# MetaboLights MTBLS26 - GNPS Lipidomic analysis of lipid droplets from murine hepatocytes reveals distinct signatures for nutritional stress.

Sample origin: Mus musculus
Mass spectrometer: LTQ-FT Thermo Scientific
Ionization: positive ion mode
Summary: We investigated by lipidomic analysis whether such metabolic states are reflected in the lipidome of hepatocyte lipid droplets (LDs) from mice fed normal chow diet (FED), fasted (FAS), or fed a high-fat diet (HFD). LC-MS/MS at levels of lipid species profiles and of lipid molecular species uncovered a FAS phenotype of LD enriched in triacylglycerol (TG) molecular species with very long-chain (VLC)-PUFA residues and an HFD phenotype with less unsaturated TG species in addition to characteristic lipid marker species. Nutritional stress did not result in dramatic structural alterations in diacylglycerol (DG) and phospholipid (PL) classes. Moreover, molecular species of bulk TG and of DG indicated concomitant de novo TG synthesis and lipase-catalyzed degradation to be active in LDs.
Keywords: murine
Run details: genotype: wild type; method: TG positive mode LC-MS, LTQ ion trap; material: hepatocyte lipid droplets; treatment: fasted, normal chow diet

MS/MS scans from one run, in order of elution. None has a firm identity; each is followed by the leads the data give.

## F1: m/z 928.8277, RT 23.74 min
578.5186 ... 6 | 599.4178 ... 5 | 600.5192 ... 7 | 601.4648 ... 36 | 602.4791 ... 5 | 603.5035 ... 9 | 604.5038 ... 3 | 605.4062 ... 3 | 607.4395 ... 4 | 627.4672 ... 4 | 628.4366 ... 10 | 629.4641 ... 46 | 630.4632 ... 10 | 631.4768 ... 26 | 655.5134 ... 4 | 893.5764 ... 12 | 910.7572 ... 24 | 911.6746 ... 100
Tentative composition C59H110NO6+. A better scan would help confirm this. Much of the strong signal is not assigned to this ion.

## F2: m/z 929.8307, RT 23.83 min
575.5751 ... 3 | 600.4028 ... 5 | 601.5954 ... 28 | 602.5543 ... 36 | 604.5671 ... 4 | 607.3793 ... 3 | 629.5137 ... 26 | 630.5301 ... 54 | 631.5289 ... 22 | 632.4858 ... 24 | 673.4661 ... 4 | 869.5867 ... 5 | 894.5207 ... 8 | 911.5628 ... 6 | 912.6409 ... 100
Tentative composition C59H110NO6+. The selected precursor is its M+1 isotope peak.

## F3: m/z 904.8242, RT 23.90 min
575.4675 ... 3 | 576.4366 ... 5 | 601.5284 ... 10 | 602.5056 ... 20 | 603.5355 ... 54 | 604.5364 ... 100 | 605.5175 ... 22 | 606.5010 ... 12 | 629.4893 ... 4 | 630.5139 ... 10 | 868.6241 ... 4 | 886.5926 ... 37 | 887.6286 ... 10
The ion is C57H110NO6+. Much of the strong signal is not assigned to this ion.

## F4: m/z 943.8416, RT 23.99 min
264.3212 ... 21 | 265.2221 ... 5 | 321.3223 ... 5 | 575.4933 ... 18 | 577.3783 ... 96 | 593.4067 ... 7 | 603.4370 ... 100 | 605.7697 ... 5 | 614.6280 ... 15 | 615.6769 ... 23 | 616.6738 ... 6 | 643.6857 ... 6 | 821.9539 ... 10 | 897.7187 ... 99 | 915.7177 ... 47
Tentative composition C59H111N2O6+. This ion alone may not settle the call. Much of the strong signal is not assigned to this ion.

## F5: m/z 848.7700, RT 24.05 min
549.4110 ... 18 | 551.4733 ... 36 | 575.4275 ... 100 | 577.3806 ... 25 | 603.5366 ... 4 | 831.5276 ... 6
Tentative composition C53H102NO6+. Much of the strong signal is not assigned to this ion.

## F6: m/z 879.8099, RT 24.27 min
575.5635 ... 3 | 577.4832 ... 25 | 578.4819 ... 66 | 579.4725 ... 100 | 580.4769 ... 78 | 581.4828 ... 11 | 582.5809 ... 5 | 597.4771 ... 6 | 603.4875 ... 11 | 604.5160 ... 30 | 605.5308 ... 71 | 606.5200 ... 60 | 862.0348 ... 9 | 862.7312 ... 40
Tentative composition C54H107N2O6+. This ion alone may not settle the call. Much of the strong signal is not assigned to this ion.

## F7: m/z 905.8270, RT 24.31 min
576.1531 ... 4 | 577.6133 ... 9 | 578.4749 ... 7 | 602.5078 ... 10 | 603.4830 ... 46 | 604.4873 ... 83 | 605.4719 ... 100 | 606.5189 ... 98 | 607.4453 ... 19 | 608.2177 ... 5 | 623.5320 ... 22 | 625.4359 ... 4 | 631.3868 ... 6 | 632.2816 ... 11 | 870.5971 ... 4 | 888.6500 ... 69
Tentative composition C56H109N2O6+. This ion alone may not settle the call. Much of the strong signal is not assigned to this ion.

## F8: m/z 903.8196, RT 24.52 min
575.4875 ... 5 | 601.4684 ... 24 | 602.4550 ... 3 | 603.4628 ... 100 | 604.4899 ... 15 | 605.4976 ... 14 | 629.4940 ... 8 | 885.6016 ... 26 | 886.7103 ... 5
Tentative composition C57H108NO6+. The selected precursor is its M+1 isotope peak.

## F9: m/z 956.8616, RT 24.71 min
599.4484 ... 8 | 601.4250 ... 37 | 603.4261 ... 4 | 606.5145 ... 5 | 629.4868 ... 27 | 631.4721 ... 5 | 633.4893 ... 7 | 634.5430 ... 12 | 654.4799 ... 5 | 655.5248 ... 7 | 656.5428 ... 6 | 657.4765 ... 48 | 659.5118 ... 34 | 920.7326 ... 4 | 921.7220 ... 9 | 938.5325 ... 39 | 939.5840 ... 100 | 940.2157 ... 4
Tentative composition C61H114NO6+. Much of the strong signal is not assigned to this ion.

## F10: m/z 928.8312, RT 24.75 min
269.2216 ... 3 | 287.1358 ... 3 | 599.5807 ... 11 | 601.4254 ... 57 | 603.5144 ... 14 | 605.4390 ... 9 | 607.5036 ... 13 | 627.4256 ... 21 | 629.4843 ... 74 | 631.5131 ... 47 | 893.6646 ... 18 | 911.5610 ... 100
Tentative composition C59H110NO6+. Much of the strong signal is not assigned to this ion.

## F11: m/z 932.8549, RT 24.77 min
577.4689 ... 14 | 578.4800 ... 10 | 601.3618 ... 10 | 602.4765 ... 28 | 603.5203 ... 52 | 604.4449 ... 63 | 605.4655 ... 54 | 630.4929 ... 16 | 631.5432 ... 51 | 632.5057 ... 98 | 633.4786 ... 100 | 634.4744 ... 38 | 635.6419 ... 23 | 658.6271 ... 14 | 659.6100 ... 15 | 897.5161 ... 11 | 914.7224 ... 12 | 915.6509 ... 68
Tentative composition C59H114NO6+. A better scan would help confirm this. Much of the strong signal is not assigned to this ion.

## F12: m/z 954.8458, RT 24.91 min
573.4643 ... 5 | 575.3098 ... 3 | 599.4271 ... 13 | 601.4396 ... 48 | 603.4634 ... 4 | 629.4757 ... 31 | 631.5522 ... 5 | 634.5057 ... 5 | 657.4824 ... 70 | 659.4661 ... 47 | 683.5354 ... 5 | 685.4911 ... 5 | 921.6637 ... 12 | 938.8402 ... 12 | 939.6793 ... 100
Tentative composition C61H112NO6+. A better scan would help confirm this. Much of the strong signal is not assigned to this ion.

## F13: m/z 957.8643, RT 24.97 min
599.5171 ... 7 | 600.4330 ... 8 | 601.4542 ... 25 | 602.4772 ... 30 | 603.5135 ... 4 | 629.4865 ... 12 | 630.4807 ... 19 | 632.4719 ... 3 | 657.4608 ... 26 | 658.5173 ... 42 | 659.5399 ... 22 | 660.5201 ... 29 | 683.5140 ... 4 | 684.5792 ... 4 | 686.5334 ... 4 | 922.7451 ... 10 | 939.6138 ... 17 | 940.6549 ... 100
Tentative composition C61H114NO6+. The selected precursor is its M+1 isotope peak.

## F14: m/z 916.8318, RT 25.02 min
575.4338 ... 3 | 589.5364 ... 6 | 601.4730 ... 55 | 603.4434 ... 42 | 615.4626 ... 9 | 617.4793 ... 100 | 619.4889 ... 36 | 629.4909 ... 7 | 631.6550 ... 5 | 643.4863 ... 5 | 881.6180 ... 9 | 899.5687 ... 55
Tentative composition C58H110NO6+. A better scan would help confirm this. Much of the strong signal is not assigned to this ion.

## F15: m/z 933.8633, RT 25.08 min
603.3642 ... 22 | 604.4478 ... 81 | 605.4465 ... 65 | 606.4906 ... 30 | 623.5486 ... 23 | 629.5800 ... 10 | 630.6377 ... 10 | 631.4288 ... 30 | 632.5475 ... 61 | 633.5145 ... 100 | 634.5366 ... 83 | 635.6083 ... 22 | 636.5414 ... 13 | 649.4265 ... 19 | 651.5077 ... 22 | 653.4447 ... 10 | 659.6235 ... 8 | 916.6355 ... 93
Tentative composition C59H114NO6+. The selected precursor is its M+1 isotope peak.

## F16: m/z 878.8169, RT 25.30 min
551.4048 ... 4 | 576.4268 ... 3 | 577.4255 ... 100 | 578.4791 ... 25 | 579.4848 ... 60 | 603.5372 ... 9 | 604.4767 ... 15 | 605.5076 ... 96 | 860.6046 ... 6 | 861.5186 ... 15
Tentative composition C55H108NO6+. A better scan would help confirm this. Much of the strong signal is not assigned to this ion.

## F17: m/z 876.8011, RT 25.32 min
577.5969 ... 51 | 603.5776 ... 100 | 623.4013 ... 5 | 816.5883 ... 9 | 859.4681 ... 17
Tentative composition C55H106NO6+. A better scan would help confirm this.

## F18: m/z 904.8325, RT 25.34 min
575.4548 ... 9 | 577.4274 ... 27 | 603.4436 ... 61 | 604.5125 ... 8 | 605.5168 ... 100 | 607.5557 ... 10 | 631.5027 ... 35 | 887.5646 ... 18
Tentative composition C57H110NO6+. Much of the strong signal is not assigned to this ion.

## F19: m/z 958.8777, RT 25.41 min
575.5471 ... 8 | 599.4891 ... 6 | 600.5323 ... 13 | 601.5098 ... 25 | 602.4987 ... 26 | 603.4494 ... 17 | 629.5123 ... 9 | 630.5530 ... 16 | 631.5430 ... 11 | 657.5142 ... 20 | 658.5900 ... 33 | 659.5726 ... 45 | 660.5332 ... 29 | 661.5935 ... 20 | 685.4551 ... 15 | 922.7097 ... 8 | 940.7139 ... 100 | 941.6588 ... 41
Tentative composition C61H116NO6+. Much of the strong signal is not assigned to this ion.

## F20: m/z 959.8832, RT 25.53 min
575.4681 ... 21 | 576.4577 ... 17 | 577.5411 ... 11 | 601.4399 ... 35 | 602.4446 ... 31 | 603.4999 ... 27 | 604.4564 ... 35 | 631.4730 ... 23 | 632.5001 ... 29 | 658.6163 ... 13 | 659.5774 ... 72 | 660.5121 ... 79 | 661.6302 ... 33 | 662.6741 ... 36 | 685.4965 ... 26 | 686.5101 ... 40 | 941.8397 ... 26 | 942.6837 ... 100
Tentative composition C61H116NO6+. The selected precursor is its M+1 isotope peak.

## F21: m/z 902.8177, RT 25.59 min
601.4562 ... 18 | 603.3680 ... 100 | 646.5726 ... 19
Tentative composition C57H108NO6+. Much of the strong signal is not assigned to this ion.

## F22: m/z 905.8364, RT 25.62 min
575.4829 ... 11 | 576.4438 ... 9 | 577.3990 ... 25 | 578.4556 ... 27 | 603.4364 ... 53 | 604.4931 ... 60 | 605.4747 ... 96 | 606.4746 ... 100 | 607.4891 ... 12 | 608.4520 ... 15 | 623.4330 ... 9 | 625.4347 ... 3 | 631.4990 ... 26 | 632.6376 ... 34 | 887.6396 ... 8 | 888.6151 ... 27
Tentative composition C57H110NO6+. The selected precursor is its M+1 isotope peak.

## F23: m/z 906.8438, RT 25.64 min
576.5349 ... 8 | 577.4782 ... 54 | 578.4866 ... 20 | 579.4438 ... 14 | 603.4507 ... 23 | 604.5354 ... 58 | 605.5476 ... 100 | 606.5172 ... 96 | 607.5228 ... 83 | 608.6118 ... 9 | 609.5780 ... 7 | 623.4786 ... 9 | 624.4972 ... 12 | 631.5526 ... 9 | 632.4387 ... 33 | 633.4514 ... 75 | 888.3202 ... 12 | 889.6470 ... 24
Tentative composition C57H112NO6+. Much of the strong signal is not assigned to this ion.

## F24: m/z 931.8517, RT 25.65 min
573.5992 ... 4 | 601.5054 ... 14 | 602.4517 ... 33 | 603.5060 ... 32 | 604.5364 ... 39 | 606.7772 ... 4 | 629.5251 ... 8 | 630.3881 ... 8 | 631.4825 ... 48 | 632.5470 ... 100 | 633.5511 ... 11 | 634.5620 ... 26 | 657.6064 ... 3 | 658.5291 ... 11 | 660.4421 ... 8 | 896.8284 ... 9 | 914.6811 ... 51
Tentative composition C59H112NO6+. The selected precursor is its M+1 isotope peak.

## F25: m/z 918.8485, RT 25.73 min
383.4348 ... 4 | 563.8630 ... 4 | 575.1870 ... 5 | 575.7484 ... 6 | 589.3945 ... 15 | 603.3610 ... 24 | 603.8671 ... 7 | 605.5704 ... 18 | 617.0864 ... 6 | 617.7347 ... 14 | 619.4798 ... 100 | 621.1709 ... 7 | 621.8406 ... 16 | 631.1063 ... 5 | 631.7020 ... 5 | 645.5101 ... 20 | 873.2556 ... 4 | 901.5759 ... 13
Tentative composition C58H112NO6+. Much of the strong signal is not assigned to this ion.
